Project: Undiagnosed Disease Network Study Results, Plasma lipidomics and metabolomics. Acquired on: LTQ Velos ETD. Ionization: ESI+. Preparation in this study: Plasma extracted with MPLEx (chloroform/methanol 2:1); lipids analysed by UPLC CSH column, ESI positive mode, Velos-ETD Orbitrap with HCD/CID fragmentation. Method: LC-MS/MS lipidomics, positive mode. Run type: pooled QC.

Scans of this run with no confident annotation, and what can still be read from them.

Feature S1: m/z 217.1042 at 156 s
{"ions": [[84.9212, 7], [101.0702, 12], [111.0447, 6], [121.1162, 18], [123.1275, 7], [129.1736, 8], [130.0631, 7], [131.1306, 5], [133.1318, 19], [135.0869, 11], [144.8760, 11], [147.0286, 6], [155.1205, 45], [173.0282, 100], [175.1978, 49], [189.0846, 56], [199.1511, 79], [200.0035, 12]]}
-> Fragments with one fitting formula: 101.0702 C4H9N2O+.

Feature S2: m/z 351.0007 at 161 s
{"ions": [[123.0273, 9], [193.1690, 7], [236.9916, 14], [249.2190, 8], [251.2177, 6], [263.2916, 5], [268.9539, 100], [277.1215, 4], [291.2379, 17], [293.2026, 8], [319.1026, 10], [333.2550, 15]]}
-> Reads as salt cluster ion (C8H12O8Na5+). A better scan would help confirm this. Confidence 0.86.

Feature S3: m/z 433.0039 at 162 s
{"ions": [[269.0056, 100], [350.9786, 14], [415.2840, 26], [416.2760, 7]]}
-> Reads as inorganic or metal-containing ion. A better scan would help confirm this. Confidence 0.78.

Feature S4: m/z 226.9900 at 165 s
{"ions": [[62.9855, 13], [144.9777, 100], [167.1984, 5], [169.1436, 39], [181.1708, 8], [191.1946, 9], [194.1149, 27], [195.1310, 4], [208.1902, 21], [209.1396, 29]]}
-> Reads as inorganic or metal-containing ion. A better scan would help confirm this. Confidence 0.78.

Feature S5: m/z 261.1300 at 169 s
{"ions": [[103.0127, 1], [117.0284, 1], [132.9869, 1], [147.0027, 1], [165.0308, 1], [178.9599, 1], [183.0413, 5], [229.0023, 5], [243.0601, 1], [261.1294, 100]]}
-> Tentative composition C10H22NaO6+. Another ion of the same compound would help confirm this.

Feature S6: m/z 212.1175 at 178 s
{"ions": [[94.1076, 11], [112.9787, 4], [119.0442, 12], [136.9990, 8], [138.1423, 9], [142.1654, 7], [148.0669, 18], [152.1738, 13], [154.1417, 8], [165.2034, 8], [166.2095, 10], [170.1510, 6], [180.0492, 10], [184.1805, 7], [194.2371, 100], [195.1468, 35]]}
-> Tentative composition C13H14N3+. A better scan would help confirm this. Some main peaks are unassigned, so the spectrum may be mixed.

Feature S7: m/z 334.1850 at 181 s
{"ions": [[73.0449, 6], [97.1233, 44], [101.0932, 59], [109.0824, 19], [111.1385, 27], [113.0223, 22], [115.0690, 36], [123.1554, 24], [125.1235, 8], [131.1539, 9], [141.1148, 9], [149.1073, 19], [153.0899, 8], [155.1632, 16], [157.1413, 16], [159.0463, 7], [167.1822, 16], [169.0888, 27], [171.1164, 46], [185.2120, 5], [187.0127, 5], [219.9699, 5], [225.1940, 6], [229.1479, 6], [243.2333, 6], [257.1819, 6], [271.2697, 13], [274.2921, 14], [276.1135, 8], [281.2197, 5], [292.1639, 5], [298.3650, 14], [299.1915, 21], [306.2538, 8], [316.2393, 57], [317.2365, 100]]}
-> Ion formula C15H28NO7+; adduct and structure open. A better scan would help confirm this. Some main peaks are unassigned, so the spectrum may be mixed.

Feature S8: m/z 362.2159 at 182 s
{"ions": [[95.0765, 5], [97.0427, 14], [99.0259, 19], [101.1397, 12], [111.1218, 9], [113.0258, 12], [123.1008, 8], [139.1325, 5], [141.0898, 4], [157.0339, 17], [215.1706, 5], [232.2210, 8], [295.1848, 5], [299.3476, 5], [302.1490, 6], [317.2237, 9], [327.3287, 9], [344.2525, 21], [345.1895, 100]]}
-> Ion C17H32NO7+, likely [M+NH4]+ of C17H28O7; structure open. A better scan would help confirm this. Confidence 0.75.
Peak formulas, by exact mass: 141.0898: C8H13O2+; 157.0339: C3H9O7+; 345.1895: C17H29O7+ loss of NH3

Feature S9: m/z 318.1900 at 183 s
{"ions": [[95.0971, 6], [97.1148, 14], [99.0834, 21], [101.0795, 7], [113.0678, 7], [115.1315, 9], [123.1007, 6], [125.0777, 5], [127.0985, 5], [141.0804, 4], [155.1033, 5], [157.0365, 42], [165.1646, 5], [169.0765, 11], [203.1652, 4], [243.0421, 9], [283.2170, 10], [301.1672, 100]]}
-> Ion formula C15H28NO6+; adduct and structure open. A better scan would help confirm this.

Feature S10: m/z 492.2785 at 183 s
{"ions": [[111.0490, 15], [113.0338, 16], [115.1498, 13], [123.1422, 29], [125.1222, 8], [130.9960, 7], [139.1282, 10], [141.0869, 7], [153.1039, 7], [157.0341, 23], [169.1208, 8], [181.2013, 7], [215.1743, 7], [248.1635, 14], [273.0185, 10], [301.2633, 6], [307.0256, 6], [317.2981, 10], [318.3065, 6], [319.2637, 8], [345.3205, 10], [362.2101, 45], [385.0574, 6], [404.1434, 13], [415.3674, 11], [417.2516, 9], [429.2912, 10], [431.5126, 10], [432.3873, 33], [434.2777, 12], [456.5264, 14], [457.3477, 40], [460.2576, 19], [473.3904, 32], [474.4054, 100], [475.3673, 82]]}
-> Ion formula C23H42NO10+; adduct and structure open. A better scan would help confirm this.

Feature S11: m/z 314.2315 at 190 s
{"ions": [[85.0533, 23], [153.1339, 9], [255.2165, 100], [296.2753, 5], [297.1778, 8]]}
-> Tentative composition C17H32NO4+. A better scan would help confirm this. Some main peaks are unassigned, so the spectrum may be mixed.

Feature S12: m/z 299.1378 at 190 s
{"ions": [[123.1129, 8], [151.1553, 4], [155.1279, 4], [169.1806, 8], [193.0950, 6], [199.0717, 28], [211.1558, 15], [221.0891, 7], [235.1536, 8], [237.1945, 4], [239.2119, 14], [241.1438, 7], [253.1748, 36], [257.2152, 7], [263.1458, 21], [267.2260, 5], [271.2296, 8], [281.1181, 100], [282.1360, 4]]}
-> Tentative composition C17H19N2O3+. A better scan would help confirm this.

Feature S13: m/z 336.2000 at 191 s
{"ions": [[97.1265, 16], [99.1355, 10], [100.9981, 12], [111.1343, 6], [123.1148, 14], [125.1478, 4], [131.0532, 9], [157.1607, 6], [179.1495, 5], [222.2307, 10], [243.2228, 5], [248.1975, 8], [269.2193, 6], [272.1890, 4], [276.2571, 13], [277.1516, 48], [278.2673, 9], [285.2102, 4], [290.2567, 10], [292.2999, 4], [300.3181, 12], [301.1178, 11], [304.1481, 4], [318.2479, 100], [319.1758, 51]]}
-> Tentative composition C15H30NO7+. Another ion of the same compound would help confirm this.

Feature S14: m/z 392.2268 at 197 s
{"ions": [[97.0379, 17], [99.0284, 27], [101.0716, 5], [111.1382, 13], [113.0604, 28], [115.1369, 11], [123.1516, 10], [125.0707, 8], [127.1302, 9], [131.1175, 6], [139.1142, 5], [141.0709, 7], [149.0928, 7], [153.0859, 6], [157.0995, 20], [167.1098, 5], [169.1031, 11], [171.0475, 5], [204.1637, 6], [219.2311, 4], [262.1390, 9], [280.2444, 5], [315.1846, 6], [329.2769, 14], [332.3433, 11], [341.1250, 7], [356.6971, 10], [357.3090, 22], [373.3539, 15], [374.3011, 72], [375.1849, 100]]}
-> Fragments with one fitting formula: 131.1175 C6H15N2O+, 125.0707 C6H9N2O+.

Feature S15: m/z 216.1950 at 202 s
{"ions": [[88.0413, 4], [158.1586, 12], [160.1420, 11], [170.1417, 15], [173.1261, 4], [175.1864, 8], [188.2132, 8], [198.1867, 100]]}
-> Tentative composition C12H26NO2+.

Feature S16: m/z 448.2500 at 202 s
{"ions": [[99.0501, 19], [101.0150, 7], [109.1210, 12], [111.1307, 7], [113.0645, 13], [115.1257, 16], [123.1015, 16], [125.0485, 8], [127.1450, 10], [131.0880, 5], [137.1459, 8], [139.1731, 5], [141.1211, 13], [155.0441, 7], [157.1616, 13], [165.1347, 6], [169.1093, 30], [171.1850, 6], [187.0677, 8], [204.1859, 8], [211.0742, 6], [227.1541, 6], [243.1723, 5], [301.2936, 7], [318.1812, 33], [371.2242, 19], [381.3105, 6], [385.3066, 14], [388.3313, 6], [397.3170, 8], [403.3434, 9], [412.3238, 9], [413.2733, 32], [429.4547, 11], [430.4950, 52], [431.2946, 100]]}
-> Fragments with one fitting formula: 171.1850 C10H23N2+, 155.0441 C6H7N2O3+.
